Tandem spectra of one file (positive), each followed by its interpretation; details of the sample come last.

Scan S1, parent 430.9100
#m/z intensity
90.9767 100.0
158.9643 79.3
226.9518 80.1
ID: Likely inorganic or metal-containing ion. Estimated probability 0.80. RT 13.1 min.

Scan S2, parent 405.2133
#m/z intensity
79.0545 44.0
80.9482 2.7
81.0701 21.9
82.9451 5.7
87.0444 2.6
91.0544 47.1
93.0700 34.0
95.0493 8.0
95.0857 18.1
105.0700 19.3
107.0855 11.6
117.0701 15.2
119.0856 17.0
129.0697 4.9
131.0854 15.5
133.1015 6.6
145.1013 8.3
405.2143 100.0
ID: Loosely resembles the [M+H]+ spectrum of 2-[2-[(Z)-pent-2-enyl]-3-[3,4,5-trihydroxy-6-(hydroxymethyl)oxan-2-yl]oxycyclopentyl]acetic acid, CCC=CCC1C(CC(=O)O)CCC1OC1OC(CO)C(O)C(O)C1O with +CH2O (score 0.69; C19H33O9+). Formula candidates: C20H29N4O5+, score 0.41. By mass alone: 131.0854 C10H11+, 129.0697 C10H9+, 119.0856 C9H11+, 117.0701 C9H9+, 107.0855 C8H11+, 105.0700 C8H9+, 95.0857 C7H11+, 95.0493 C6H7O+, 93.0700 C7H9+, 91.0544 C7H7+, 87.0444 C4H7O2+, 81.0701 C6H9+, 79.0545 C6H7+. Often a marker: 91.0544 (benzyl or tropylium); isomers are possible. RT 13.1 min.

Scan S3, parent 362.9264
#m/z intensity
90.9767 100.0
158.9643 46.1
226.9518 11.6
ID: Probably not a sample metabolite as such: salt cluster ion, C5H5O10Na6+. Estimated probability 0.94. RT 13.1 min.

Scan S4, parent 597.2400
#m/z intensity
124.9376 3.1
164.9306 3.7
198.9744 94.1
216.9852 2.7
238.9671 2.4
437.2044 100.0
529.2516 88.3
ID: Formula candidates: C27H43N4O5P2S+, score 0.09. RT 13.1 min.

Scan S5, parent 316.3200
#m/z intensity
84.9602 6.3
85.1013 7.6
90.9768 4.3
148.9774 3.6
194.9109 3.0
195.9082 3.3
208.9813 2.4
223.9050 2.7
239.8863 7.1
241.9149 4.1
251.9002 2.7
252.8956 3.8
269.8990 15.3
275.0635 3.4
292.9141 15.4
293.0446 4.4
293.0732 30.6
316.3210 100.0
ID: By mass alone: 85.1013 C6H13+. RT 13.1 min.

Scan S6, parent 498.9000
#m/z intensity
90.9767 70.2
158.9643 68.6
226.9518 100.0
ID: Probably not a sample metabolite as such: salt cluster ion, C7H3O10F6Na6+. Estimated probability 0.96. RT 13.1 min.

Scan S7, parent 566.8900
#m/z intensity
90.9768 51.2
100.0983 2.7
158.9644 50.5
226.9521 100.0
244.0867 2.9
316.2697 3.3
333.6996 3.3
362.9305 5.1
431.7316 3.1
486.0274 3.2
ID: Likely inorganic or metal-containing ion. Estimated probability 0.80. RT 13.1 min.

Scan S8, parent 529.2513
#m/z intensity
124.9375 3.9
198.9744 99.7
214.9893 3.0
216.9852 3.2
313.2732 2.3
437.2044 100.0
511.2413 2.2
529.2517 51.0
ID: Formula candidates: C23H47O7P2S+, score 0.11. RT 13.1 min.

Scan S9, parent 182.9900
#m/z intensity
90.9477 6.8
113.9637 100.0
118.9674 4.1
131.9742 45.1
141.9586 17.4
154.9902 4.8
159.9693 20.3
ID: Likely inorganic or metal-containing ion. Estimated probability 0.80. RT 13.1 min.

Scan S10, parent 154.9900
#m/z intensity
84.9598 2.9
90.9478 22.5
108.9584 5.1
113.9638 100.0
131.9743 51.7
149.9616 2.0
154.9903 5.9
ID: Likely inorganic or metal-containing ion. Estimated probability 0.80. RT 13.1 min.

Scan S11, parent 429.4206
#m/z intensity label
79.0545 4.2 C6H7+
81.0701 29.5 C6H9+
84.0809 6.1 C5H10N+
93.0699 6.8 C7H9+
95.0856 21.5 C7H11+
107.0856 7.6 C8H11+
109.1013 17.4 C8H13+
121.1011 9.8 C9H13+
123.1167 8.7 C9H15+
135.1169 14.0 C10H15+
137.1325 12.1 C10H17+
138.1278 15.0 C9H16N+
140.1434 14.7 C9H18N+
149.1326 17.5 C11H17+
154.1593 5.4 C10H20N+
208.2063 38.8 C14H26N+
276.2684 100.0 C19H34N+
429.4209 63.2 precursor
ID: Tentatively CC(C)=CCNCCCCN(CC=C(C)C)CC1C(C)=CCC2C(C)(C)CCCC12C or a related isomer (C29H52N2, [M+H]+). Estimated probability 0.51. RT 13.1 min.
Chance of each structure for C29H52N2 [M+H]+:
CC(C)=CCNCCCCN(CC=C(C)C)CC1C(C)=CCC2C(C)(C)CCCC12C, p=0.19
CC(C)=CCCC(C)=CCCC(C)=CCNCCCCNCC=C(C)CCC=C(C)C (in silico), p=0.10
not listed, p=0.71

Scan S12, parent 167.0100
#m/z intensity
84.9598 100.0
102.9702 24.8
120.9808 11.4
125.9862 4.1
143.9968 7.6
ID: Probably not a sample metabolite as such: calcium adduct ion, CaC3H8N2O2Na+. Estimated probability 0.86. RT 13.1 min.

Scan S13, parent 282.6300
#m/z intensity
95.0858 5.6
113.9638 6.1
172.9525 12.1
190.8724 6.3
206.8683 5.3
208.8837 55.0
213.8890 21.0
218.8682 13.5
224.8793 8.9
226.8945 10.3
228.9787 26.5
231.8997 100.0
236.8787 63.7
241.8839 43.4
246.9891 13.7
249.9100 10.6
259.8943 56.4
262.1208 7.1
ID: Likely inorganic or metal-containing ion. Estimated probability 0.80. RT 13.1 min.

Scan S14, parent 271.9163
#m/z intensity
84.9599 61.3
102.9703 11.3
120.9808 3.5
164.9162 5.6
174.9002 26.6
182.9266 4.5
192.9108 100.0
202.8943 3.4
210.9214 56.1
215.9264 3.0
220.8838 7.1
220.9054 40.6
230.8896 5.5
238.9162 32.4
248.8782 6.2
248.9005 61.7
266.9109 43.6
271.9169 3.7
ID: Likely inorganic or metal-containing ion. Estimated probability 0.80. RT 13.1 min.

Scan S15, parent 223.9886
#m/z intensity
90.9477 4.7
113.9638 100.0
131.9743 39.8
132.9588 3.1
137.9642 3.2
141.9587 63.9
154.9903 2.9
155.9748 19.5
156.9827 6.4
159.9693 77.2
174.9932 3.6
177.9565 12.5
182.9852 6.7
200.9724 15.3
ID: Likely inorganic or metal-containing ion. Estimated probability 0.80. RT 13.1 min.

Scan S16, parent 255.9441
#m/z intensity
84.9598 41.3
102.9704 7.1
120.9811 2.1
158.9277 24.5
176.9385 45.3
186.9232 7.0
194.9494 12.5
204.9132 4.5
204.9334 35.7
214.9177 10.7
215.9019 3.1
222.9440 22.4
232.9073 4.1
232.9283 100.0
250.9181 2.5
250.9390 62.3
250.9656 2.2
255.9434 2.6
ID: Likely inorganic or metal-containing ion. Estimated probability 0.80. RT 13.1 min.

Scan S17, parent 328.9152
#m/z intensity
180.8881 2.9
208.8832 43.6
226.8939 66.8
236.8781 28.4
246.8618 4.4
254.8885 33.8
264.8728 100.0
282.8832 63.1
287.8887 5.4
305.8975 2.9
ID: Likely inorganic or metal-containing ion. Estimated probability 0.80. RT 13.2 min.

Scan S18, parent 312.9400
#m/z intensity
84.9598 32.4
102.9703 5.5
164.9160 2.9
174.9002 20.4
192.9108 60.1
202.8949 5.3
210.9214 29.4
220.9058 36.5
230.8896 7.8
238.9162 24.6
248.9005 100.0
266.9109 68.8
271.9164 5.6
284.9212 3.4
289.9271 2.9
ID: Likely inorganic or metal-containing ion. Estimated probability 0.80. RT 13.2 min.

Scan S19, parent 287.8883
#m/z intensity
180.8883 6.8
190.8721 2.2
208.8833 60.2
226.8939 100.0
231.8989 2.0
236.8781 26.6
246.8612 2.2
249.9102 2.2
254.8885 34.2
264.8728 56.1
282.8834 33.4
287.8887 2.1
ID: Likely inorganic or metal-containing ion. Estimated probability 0.80. RT 13.2 min.

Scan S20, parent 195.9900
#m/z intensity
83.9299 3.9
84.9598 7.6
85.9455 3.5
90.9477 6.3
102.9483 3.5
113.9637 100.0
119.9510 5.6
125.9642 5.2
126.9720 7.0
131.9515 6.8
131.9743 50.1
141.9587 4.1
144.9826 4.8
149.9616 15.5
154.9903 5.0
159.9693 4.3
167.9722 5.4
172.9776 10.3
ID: Likely inorganic or metal-containing ion. Estimated probability 0.80. RT 13.2 min.

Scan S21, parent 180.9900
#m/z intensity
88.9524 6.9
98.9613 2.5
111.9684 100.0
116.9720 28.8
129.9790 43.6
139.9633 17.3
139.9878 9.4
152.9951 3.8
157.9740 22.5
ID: Likely inorganic or metal-containing ion. Estimated probability 0.80. RT 13.2 min.

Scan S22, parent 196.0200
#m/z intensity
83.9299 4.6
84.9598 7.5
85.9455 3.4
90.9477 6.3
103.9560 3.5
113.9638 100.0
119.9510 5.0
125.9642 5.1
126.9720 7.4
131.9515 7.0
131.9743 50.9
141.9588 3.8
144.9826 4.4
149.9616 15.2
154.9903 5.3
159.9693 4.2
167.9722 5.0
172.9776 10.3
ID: Likely inorganic or metal-containing ion. Estimated probability 0.80. RT 13.2 min.

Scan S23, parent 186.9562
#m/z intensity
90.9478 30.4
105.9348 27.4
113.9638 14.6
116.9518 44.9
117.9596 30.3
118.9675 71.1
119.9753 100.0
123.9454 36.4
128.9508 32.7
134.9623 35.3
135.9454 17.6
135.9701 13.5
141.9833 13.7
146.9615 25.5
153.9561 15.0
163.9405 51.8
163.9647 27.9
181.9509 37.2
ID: Likely inorganic or metal-containing ion. Estimated probability 0.80. RT 13.2 min.

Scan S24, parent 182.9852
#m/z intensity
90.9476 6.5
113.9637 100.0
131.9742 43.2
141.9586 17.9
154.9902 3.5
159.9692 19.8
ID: Likely inorganic or metal-containing ion. Estimated probability 0.80. RT 13.2 min.

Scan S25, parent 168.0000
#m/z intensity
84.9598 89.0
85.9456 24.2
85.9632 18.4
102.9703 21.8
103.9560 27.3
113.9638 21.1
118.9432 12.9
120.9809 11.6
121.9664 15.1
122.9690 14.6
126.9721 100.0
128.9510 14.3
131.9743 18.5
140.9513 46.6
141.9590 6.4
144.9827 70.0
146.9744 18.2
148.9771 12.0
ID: Likely inorganic or metal-containing ion. Estimated probability 0.80. RT 13.2 min.

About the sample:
Source given for the study: environmental samples
Mass spectrometer: Q Exactive
Study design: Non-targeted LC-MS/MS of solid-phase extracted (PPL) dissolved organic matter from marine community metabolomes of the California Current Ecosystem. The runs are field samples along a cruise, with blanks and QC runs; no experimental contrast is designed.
Material: seawater dissolved organic matter
Method: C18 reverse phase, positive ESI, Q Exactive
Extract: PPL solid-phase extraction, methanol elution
Latitude and longitude as deposited: 34.85 N, 121.57 W
Data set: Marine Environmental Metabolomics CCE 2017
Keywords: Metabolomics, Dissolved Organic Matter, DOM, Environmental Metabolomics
